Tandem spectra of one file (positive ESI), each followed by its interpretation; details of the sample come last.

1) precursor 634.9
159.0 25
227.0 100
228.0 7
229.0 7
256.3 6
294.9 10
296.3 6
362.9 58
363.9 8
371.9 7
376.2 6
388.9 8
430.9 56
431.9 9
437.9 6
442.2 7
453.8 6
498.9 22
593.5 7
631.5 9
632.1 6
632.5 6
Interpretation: Likely inorganic or metal-containing ion. Estimated probability 0.80. Observed at 9.8 min.

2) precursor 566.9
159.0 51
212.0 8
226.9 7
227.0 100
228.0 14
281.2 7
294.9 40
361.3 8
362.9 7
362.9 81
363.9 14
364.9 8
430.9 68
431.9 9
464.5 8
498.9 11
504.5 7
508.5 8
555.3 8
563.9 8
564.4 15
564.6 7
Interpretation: Likely inorganic or metal-containing ion. Estimated probability 0.80. Observed at 10.6 min.

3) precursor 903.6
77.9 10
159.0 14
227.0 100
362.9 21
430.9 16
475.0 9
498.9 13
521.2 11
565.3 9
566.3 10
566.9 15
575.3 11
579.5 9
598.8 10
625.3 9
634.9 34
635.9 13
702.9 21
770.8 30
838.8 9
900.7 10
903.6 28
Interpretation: Ion formula probably C55H75N4O7+. A better scan would help confirm this. Observed at 10.4 min.

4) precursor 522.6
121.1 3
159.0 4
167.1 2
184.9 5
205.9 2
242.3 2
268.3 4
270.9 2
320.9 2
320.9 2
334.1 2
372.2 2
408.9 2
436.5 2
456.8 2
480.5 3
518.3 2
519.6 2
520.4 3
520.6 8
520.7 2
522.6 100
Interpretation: Ion formula probably C36H76N+. A better scan would help confirm this. Observed at 10.6 min.

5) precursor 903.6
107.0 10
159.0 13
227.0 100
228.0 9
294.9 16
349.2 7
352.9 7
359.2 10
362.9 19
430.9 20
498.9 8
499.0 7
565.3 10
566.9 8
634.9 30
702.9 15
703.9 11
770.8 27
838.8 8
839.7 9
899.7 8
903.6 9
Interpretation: Ion formula probably C55H75N4O7+. A better scan would help confirm this. Observed at 10.4 min.

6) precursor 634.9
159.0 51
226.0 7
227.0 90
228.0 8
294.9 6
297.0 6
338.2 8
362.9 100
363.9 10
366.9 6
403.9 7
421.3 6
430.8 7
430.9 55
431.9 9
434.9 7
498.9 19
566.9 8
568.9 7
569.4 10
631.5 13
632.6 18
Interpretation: Likely inorganic or metal-containing ion. Estimated probability 0.80. Observed at 10.3 min.

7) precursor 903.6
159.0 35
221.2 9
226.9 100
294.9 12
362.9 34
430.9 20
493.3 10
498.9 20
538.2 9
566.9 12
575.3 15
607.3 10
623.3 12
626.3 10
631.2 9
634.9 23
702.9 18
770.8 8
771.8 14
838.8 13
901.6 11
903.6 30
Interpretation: Ion formula probably C55H75N4O7+. A better scan would help confirm this. Observed at 11.1 min.

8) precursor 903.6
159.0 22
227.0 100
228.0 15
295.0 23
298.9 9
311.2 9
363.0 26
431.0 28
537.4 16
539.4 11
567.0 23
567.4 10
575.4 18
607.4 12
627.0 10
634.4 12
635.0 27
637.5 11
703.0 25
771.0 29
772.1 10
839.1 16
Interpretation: Tentatively C=Cc1c(C)c2cc3nc(c4c5nc(cc6[nH]c(cc1[nH]2)c(C)c6CC)C(C)=C5C(=O)OC4(O)C(=O)OC)C(CCC(=O)OCC=C(C)CCCC(C)CCCC(C)CCCC(C)C)C3C or a related isomer (C55H74N4O7, [M+H]+). A better scan would help confirm this. Estimated probability 0.57. Observed at 10.5 min.
Possible structures for C55H74N4O7 [M+H]+ (probability): 0.57 C=Cc1c(C)c2cc3nc(c4c5nc(cc6[nH]c(cc1[nH]2)c(C)c6CC)C(C)=C5C(=O)OC4(O)C(=O)OC)C(CCC(=O)OCC=C(C)CCCC(C)CCCC(C)CCCC(C)C)C3C; 0.43 not listed

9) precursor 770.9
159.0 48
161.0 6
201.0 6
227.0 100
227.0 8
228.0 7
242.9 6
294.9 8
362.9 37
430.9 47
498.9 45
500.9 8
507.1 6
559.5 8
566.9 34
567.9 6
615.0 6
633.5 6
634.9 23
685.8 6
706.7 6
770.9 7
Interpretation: Reads as salt cluster ion (C11H7O18F6Na10+). A better scan would help confirm this. Estimated probability 0.88. Observed at 10.8 min.

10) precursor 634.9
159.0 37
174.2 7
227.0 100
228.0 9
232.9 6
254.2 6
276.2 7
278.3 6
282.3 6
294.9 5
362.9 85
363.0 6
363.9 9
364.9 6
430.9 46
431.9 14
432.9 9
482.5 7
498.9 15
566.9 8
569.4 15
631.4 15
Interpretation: Likely inorganic or metal-containing ion. Estimated probability 0.80. Observed at 11.2 min.

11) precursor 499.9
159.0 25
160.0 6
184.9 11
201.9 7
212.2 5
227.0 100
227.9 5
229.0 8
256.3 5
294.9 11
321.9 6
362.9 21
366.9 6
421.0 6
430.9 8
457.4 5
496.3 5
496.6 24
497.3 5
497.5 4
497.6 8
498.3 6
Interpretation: Likely inorganic or metal-containing ion. Estimated probability 0.80. Observed at 10.1 min.

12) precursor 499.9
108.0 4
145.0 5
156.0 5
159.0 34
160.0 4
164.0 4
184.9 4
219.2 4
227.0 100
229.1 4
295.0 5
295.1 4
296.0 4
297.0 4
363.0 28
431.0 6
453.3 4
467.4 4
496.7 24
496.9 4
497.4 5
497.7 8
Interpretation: Likely inorganic or metal-containing ion. A better scan would help confirm this. Estimated probability 0.64. Observed at 11.1 min.

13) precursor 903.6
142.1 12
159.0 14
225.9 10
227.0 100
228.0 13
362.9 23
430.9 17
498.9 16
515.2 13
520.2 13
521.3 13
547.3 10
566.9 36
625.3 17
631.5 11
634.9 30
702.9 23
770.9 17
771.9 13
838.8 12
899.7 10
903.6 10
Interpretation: Ion formula probably C55H75N4O7+. A better scan would help confirm this. Observed at 10.6 min.

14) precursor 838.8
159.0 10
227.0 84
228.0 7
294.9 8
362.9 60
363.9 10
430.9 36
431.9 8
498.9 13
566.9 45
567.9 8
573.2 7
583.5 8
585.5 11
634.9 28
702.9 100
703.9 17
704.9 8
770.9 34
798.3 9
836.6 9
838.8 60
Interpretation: Reads as salt cluster ion (C12H8O20F6Na11+). A better scan would help confirm this. Estimated probability 0.91. Observed at 10.3 min.

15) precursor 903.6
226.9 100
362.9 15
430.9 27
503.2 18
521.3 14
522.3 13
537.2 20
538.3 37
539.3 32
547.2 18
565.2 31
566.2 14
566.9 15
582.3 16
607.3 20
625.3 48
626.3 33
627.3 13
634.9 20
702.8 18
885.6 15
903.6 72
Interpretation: Likely formula C55H74N4O7 ([M+H]+, ion C55H75N4O7+). Likely class: Tetrapyrroles and derivatives. Estimated probability 0.79. Observed at 9.9 min.
Possible structures for C55H74N4O7 [M+H]+ (probability): 0.13 C=Cc1c(C)c2cc3nc(c4c5nc(cc6[nH]c(cc1[nH]2)c(C)c6CC)C(C)=C5C(=O)OC4(O)C(=O)OC)C(CCC(=O)OCC=C(C)CCCC(C)CCCC(C)CCCC(C)C)C3C; 0.05 CCC1=C(C)C2=NC1=CC1=C(C)C3=C(O)C(O)(C(=O)OC)C(=C4NC(=CC5=NC(=C2)C(C(C)=O)=C5C)C(C)C4CCC(=O)OCC=C(C)CCCC(C)CCCC(C)CCCC(C)C)C3=N1; 0.82 not listed

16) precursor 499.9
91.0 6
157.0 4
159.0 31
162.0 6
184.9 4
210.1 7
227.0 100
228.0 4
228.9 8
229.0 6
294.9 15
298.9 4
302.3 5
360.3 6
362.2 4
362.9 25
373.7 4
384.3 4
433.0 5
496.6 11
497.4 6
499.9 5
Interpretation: Likely inorganic or metal-containing ion. Estimated probability 0.80. Observed at 11.2 min.

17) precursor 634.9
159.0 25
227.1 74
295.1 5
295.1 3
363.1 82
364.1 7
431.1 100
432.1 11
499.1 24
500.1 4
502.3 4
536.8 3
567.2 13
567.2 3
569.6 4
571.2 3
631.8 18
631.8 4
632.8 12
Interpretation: Likely inorganic or metal-containing ion. A better scan would help confirm this. Estimated probability 0.76. Observed at 10.9 min.

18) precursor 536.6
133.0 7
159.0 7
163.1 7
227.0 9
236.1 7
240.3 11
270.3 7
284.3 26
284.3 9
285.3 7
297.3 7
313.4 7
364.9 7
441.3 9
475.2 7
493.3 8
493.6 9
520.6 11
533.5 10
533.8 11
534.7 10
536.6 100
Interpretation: Ion formula probably C36H74NO+. Observed at 11.3 min.

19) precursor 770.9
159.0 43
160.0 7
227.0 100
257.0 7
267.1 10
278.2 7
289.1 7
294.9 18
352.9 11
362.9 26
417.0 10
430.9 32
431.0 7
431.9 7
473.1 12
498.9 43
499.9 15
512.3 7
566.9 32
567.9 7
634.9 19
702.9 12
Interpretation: Reads as salt cluster ion (C11H7O18F6Na10+). A better scan would help confirm this. Estimated probability 0.88. Observed at 10.3 min.

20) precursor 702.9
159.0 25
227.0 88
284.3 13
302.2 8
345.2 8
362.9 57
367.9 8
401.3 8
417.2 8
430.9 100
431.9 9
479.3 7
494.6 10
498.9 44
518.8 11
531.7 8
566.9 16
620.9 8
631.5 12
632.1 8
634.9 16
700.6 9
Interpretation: Reads as salt cluster ion (C10H6O16F6Na9+). Estimated probability 0.91. Observed at 10.1 min.

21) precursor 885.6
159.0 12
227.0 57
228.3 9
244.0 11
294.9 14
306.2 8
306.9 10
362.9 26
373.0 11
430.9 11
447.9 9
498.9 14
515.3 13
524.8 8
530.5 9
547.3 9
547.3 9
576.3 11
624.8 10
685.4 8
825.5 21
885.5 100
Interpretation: Ion formula probably C55H73N4O6+. Another ion of the same compound would help confirm this. Observed at 10.4 min.

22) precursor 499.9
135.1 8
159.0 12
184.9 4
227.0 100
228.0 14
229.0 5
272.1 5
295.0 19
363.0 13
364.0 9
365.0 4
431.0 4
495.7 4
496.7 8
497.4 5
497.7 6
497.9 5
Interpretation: Likely inorganic or metal-containing ion. A better scan would help confirm this. Estimated probability 0.64. Observed at 10.9 min.

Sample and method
Organism or sample type: Cyanobacteria
Acquired on: maXis
Preparation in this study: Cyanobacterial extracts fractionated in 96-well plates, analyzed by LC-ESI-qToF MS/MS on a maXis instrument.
Method: LC-ESI-qToF MS/MS, maXis
Dataset: Cyanobacteria
